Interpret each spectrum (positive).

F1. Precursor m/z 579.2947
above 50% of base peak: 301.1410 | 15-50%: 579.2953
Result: Best ion formula, uncertain: C32H44NaO8+. A better scan would help confirm this. It comes off at 5.5 min.

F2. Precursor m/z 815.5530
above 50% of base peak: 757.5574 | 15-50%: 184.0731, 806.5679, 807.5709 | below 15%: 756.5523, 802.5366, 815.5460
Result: Best ion formula, uncertain: C43H80N2O10P+. This ion alone may not settle the call. It comes off at 5.9 min.

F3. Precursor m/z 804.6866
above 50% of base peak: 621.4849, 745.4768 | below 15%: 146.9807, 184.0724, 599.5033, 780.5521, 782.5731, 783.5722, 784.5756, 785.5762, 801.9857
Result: Best ion formula, uncertain: C46H95NO7P+. A better scan would help confirm this. It comes off at 6.2 min.

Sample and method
Sample origin: Mus musculus
Material: plasma
Strain: C57BL/6
Time: 16 weeks of age
Treatment: high-fat diet
Study: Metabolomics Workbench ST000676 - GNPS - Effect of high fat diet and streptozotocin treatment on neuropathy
